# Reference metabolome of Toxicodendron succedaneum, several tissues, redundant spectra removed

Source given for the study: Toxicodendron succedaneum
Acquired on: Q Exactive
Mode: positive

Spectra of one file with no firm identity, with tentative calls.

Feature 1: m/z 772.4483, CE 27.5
[55.055, 26] C4H7+;[67.055, 55] C5H7+;[69.071, 20] C5H9+;[79.055, 55] C6H7+;[81.034, 29] C5H5O+;
[81.071, 70] C6H9+;[83.086, 21] C6H11+;[91.055, 48] C7H7+;[93.071, 53] C7H9+;[95.086, 24] C7H11+;
[105.070, 38] C8H9+;[107.086, 35] C8H11+;[119.086, 24] C9H11+;[121.102, 20] C9H13+;[133.101, 26] C10H13+;
[145.101, 21] C11H13+;[163.112, 22] C11H15O+;[269.175, 28] C15H25O4+;[283.154, 60] C15H23O5+;[463.269, 27] C26H39O7+;
[477.285, 100] C27H41O7+;[557.346, 22]
Assignment: C39H66NO14+; most likely C39H62O14 as [M+NH4]+. No structure assigned. Confidence 0.82.

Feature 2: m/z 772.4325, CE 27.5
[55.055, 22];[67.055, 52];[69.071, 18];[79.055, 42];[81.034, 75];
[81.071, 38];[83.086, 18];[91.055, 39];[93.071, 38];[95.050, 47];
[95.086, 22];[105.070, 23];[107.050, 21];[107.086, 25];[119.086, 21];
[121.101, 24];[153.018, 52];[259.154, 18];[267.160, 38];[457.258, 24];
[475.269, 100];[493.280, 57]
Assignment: Low-mass fragments fit 121.101 C9H13+, 119.086 C9H11+, 107.086 C8H11+, 107.050 C7H7O+, 105.070 C8H9+, 95.086 C7H11+, 95.050 C6H7O+, 93.071 C7H9+, 91.055 C7H7+. Formula: undetermined. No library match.

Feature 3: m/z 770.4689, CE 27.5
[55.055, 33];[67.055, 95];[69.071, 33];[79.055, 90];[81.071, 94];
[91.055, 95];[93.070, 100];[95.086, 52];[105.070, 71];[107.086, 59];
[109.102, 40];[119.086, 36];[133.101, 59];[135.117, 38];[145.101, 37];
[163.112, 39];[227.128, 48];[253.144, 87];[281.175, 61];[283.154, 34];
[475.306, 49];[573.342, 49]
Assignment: Low-mass fragments fit 163.112 C11H15O+, 145.101 C11H13+, 135.117 C10H15+, 133.101 C10H13+, 119.086 C9H11+, 109.102 C8H13+, 107.086 C8H11+, 105.070 C8H9+, 95.086 C7H11+, 93.070 C7H9+, 91.055 C7H7+. Formula: undetermined. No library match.

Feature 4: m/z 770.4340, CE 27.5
[55.055, 34] C4H7+;[67.055, 42] C5H7+;[69.071, 26] C5H9+;[79.055, 38] C6H7+;[81.034, 20] C5H5O+;
[81.071, 41] C6H9+;[83.086, 18] C6H11+;[91.055, 35] C7H7+;[93.070, 37] C7H9+;[95.086, 17] C7H11+;
[105.070, 26] C8H9+;[107.086, 21] C8H11+;[117.070, 16] C9H9+;[119.086, 21] C9H11+;[145.101, 20] C11H13+;
[153.018, 16] C7H5O4+;[163.112, 20] C11H15O+;[223.133, 19] C13H19O3+;[283.154, 71] C15H23O5+;[291.196, 100] C18H27O3+;
[365.233, 46] C21H33O5+;[573.342, 94] C33H49O8+
Assignment: C39H64NO14+; most likely C39H60O14 as [M+NH4]+. No structure assigned. Confidence 0.75.

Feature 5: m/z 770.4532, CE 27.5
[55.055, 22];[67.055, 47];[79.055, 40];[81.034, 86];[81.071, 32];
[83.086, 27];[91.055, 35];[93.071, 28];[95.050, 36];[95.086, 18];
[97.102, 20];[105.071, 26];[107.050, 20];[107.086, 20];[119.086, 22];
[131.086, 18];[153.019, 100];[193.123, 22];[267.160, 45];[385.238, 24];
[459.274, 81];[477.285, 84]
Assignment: Low-mass fragments fit 131.086 C10H11+, 119.086 C9H11+, 107.086 C8H11+, 107.050 C7H7O+, 105.071 C8H9+, 97.102 C7H13+, 95.050 C6H7O+, 93.071 C7H9+, 91.055 C7H7+. Formula: undetermined. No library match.

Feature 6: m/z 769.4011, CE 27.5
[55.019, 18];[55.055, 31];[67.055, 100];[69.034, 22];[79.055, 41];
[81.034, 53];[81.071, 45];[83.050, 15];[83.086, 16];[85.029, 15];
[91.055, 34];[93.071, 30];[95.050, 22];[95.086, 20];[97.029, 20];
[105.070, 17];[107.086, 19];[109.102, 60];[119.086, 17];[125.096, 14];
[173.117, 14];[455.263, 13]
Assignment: Low-mass fragments fit 173.117 C9H17O3+, 125.096 C8H13O+, 119.086 C9H11+, 109.102 C8H13+, 107.086 C8H11+, 105.070 C8H9+, 97.029 C5H5O2+, 95.086 C7H11+, 95.050 C6H7O+, 93.071 C7H9+, 91.055 C7H7+, 83.086 C6H11+. Formula: undetermined. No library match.

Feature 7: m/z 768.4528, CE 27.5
[55.055, 34] C4H7+;[67.055, 94] C5H7+;[79.055, 92] C6H7+;[81.071, 91] C6H9+;[91.055, 98] C7H7+;
[93.071, 100] C7H9+;[95.086, 40] C7H11+;[105.070, 87] C8H9+;[107.086, 47] C8H11+;[109.102, 49] C8H13+;
[119.086, 35] C9H11+;[133.101, 68] C10H13+;[147.117, 34] C11H15+;[171.117, 28] C13H15+;[207.138, 28] C13H19O2+;
[253.144, 82] C14H21O4+;[273.185, 32] C18H25O2+;[281.175, 61] C16H25O4+;[291.196, 34] C18H27O3+;[365.233, 29] C21H33O5+;
[477.285, 29] C27H41O7+;[571.363, 78] C34H51O7+
Assignment: C40H66NO13+; most likely C40H62O13 as [M+NH4]+. No structure assigned. Confidence 0.77.

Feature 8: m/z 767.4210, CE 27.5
[55.055, 32] C4H7+;[67.055, 100] C5H7+;[69.034, 24] C4H5O+;[79.055, 65] C6H7+;[81.034, 59] C5H5O+;
[81.071, 52] C6H9+;[83.050, 23] C5H7O+;[91.055, 54] C7H7+;[93.070, 56] C7H9+;[95.086, 29] C7H11+;
[97.029, 30] C5H5O2+;[105.070, 37] C8H9+;[107.086, 21] C8H11+;[109.102, 48] C8H13+;[119.086, 28] C9H11+;
[147.117, 24] C11H15+;[171.117, 19] C13H15+;[173.045, 31] C7H9O5+;[207.138, 24] C13H19O2+;[229.143, 26] C12H21O4+;
[281.175, 38] C16H25O4+;[435.275, 43] C25H39O6+
Assignment: Tentative composition C40H63O14+. Confidence 0.80.

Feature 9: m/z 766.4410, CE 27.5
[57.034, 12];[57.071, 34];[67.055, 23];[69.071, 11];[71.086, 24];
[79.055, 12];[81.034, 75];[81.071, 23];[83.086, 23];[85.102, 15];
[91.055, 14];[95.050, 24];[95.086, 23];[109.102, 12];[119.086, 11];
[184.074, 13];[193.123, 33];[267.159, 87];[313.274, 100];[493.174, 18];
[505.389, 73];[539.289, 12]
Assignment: Low-mass fragments fit 119.086 C9H11+, 109.102 C8H13+, 95.086 C7H11+, 95.050 C6H7O+, 91.055 C7H7+. Formula: undetermined. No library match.

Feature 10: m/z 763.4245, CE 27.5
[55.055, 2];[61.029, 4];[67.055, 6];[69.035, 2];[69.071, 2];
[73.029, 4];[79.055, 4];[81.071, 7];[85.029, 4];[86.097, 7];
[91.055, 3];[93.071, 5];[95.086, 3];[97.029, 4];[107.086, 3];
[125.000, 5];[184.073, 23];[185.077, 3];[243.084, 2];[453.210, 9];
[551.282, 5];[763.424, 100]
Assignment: Low-mass fragments fit 107.086 C8H11+, 97.029 C5H5O2+, 95.086 C7H11+, 93.071 C7H9+, 91.055 C7H7+. Formula: undetermined. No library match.

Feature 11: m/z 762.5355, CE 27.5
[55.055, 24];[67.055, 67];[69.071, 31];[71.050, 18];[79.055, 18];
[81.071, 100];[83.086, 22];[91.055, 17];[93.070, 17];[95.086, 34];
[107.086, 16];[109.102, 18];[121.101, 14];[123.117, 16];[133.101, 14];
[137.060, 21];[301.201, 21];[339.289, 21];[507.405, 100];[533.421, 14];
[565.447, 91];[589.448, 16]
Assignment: Low-mass fragments fit 137.060 C8H9O2+, 133.101 C10H13+, 123.117 C9H15+, 121.101 C9H13+, 109.102 C8H13+, 107.086 C8H11+, 95.086 C7H11+, 93.070 C7H9+, 91.055 C7H7+. Formula: undetermined. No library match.

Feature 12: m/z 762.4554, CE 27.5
[60.082, 6] C3H10N+;[71.074, 4];[86.097, 32] C5H12N+;[98.985, 4];[104.107, 3];
[125.000, 21] C2H6O4P+;[184.073, 100] C5H15NO4P+;[762.456, 4] C38H69NO12P+ (precursor)
Assignment: Tentative composition C38H69NO12P+. Confidence 0.83.

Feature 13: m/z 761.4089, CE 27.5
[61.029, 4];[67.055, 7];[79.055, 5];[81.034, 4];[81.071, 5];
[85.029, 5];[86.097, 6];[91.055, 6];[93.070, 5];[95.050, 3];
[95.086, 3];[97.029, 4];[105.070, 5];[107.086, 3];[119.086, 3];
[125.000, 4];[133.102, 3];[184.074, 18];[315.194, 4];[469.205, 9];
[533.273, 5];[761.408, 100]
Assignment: Low-mass fragments fit 133.102 C10H13+, 119.086 C9H11+, 107.086 C8H11+, 105.070 C8H9+, 97.029 C5H5O2+, 95.086 C7H11+, 95.050 C6H7O+, 93.070 C7H9+, 91.055 C7H7+. Formula: undetermined. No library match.

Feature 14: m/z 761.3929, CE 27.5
[61.029, 3] C2H5O2+;[67.055, 2] C5H7+;[69.034, 2] C4H5O+;[71.050, 2] C4H7O+;[73.029, 3] C3H5O2+;
[79.055, 3] C6H7+;[81.034, 5] C5H5O+;[81.071, 3] C6H9+;[85.029, 5] C4H5O2+;[91.055, 4] C7H7+;
[93.071, 3] C7H9+;[95.050, 2] C6H7O+;[97.029, 3] C5H5O2+;[105.070, 2] C8H9+;[121.101, 3] C9H13+;
[131.086, 3] C10H11+;[147.116, 2] C11H15+;[149.096, 3] C10H13O+;[243.085, 3] C9H16NaO6+;[283.152, 5] C13H24NaO5+;
[501.231, 27] C22H38NaO11+;[761.393, 100] C35H62NaO16+ (precursor)
Assignment: C35H62NaO16+; most likely C35H62O16 as [M+Na]+. No structure assigned. Confidence 0.75.

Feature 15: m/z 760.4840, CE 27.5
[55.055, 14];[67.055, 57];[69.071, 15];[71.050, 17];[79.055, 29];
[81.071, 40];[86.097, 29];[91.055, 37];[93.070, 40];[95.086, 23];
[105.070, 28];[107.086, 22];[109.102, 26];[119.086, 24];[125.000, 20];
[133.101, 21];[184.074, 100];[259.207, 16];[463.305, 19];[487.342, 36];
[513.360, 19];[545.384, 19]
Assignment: Low-mass fragments fit 133.101 C10H13+, 119.086 C9H11+, 109.102 C8H13+, 107.086 C8H11+, 105.070 C8H9+, 95.086 C7H11+, 93.070 C7H9+, 91.055 C7H7+, 86.097 C5H12N+. Formula: undetermined. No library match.
